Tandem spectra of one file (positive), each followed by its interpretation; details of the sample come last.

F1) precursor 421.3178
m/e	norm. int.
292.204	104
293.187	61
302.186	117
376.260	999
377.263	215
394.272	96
Neutral losses: C2H7N to 376.260. Candidate ion formulas, none certain: C23H41N4O3+, score 0.36. Retention time: 4.6 min.

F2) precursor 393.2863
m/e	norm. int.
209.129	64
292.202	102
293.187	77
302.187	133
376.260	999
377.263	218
Tentatively CC(C)(C)C(=O)Nc1cc(NC(=O)C(C)(C)C)cc(NC(=O)C(C)(C)C)c1 (C21H33N3O3, [M+NH4]+). (p = 0.67). Retention time: 4.6 min.
Chance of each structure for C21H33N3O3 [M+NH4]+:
- CC(C)(C)C(=O)Nc1cc(NC(=O)C(C)(C)C)cc(NC(=O)C(C)(C)C)c1: 0.67
- N-[3,5-bis(2-methylbutanoylamino)phenyl]-2-methylbutanamide, CCC(C)C(=O)Nc1cc(NC(=O)C(C)CC)cc(NC(=O)C(C)CC)c1: 0.05
- something else: 0.28
Peak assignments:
- 376.260 C21H34N3O3+ (NH3 lost)
- 293.187 C16H25N2O3+ (C5H12N2 lost)
- 209.129 C11H17N2O2+ (C10H20N2O lost)

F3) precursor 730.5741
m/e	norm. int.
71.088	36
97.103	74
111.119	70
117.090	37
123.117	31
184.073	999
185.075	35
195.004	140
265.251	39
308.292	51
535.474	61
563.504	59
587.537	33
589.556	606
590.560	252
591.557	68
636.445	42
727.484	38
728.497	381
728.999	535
Best ion formula, uncertain: C41H81NO7P+. A better scan would help confirm this. (p = 0.81). Retention time: 6.8 min.
Peak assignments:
- 589.556 C39H73O3+ (C2H8NO4P lost)
- 563.504 C36H67O4+ (C5H14NO3P lost)
- 535.474 C34H63O4+ (C7H18NO3P lost)
- 184.073 C5H15NO4P+

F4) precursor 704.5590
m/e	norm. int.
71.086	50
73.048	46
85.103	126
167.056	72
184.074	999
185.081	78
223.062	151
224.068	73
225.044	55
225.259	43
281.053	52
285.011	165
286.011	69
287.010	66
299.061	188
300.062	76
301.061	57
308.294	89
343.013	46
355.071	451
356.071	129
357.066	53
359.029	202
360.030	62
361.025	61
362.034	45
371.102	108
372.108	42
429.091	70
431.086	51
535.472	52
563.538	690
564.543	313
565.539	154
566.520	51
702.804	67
Best ion formula, uncertain: C39H79NO7P+. Retention time: 7.1 min.

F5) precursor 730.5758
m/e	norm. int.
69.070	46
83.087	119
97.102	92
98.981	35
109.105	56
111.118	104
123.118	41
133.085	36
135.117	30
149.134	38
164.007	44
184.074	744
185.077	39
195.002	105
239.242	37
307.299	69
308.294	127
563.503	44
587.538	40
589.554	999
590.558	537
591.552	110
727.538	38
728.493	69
Best ion formula, uncertain: C41H81NO7P+. A better scan would help confirm this. (p = 0.85). Retention time: 7.0 min.
Peak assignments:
- 563.503 C36H67O4+ (C5H14NO3P lost)
- 184.074 C5H15NO4P+
- 97.102 C7H13+
- 83.087 C6H11+
- 69.070 C5H9+

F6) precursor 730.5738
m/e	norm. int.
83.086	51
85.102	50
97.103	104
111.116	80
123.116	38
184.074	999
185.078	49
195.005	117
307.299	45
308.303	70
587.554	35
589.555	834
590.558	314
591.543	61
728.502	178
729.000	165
Best ion formula, uncertain: C41H81NO7P+. Class: Glycerophospholipids. A better scan would help confirm this. (p = 0.83). Retention time: 6.9 min.
Peak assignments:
- 589.555 C39H73O3+ (C2H8NO4P lost)
- 184.074 C5H15NO4P+
- 85.102 C6H13+
- 83.086 C6H11+

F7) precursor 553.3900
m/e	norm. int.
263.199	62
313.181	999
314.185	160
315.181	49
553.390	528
Likely formula C30H58O5S ([M+Na]+, ion C30H58NaO5S+). (p = 0.71). Retention time: 7.5 min.
Chance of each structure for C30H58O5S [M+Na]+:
- Didodecyl 3,3'-sulphinylbispropionate, CCCCCCCCCCCCOC(=O)CC[S+]([O-])CCC(=O)OCCCCCCCCCCCC: 0.37
- something else: 0.63
Peak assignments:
- 553.390 C30H58NaO5S+ (precursor)
- 313.181 C15H30NaO3S+
- 263.199 C15H28NaO2+

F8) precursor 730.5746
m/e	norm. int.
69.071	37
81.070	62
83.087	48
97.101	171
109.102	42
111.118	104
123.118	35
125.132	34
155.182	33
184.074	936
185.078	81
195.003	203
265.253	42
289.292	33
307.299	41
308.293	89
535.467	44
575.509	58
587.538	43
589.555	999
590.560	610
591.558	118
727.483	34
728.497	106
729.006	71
Ion formula C41H81NO7P+; adduct and structure open. Retention time: 6.9 min.

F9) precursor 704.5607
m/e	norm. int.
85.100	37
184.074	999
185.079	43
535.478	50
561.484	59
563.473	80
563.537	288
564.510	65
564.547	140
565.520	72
Best ion formula, uncertain: C39H79NO7P+. Class: Glycerophospholipids. (p = 0.87). Retention time: 6.7 min.
Peak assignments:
- 565.520 C36H69O4+ (C3H10NO3P lost)
- 184.074 C5H15NO4P+

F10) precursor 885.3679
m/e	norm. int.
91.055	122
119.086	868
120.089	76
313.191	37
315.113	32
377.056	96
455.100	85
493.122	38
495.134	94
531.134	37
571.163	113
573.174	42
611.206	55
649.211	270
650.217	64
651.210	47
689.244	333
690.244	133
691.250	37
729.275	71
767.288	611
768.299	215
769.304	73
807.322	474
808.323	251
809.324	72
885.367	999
Tentatively CC(C)(c1ccccc1)c1ccc(OP2(=O)OCC3(CO2)COP(=O)(Oc2ccc(C(C)(C)c4ccccc4)cc2C(C)(C)c2ccccc2)OC3)c(C(C)(C)c2ccccc2)c1 (C53H58O8P2, [M+H]+). (p = 0.55). Retention time: 6.7 min.
Chance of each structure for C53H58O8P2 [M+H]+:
- CC(C)(c1ccccc1)c1ccc(OP2(=O)OCC3(CO2)COP(=O)(Oc2ccc(C(C)(C)c4ccccc4)cc2C(C)(C)c2ccccc2)OC3)c(C(C)(C)c2ccccc2)c1: 0.55
- something else: 0.45
Peak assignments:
- 885.367 C53H59O8P2+ (precursor)
- 807.322 C47H53O8P2+ (C6H6 lost)
- 767.288 C51H45O3P2+ (C2H14O5 lost)
- 729.275 C41H47O8P2+ (C12H12 lost)
- 689.244 C38H43O8P2+ (C15H16 lost)
- 651.210 C38H37O6P2+
- 573.174 C36H31O3P2+
- 531.134 C26H29O8P2+
- 495.134 C23H29O8P2+
- 493.122 C30H22O5P+
- 377.056 C14H19O8P2+
- 119.086 C9H11+
- 91.055 C7H7+

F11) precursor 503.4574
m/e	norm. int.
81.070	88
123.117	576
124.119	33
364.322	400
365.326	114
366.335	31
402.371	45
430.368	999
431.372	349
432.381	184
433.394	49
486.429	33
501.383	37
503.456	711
Fragments with one fitting formula: 123.117 C9H15+, 81.070 C6H9+. Retention time: 6.0 min.

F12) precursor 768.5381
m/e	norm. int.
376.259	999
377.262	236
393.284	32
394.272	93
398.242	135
Tentatively CC(C)(C)C(=O)Nc1cc(NC(=O)C(C)(C)C)cc(NC(=O)C(C)(C)C)c1 (C21H33N3O3, [2M+NH4]+). This ion alone may not settle the call. (p = 0.62). Retention time: 4.6 min.
Peak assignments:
- 398.242 C18H32N5O5+

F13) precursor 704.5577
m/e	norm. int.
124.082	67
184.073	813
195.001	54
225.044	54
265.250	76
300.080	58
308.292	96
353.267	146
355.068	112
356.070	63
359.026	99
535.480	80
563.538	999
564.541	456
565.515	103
Best ion formula, uncertain: C39H79NO7P+. A better scan would help confirm this. Retention time: 7.2 min.

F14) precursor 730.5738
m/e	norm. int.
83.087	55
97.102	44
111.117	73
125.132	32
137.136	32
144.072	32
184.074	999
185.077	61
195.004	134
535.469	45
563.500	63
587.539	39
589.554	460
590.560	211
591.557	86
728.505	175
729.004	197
Ion formula C41H81NO7P+; adduct and structure open. A better scan would help confirm this. Retention time: 6.8 min.

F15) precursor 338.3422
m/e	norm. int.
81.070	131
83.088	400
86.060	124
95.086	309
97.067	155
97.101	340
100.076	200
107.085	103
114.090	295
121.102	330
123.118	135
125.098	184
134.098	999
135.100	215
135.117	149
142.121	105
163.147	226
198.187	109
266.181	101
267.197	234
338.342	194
Ion formula C22H44NO+; adduct and structure open. A better scan would help confirm this. Retention time: 6.8 min.

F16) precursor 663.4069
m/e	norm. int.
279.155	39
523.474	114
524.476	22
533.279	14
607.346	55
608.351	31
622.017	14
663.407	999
Best ion formula, uncertain: C35H60NaO10+. A better scan would help confirm this. Retention time: 6.9 min.

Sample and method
Species: Escherichia coli
Acquired on: impact HD
Strain: BL21
Extract: methanol-water (4:1)
Genotype: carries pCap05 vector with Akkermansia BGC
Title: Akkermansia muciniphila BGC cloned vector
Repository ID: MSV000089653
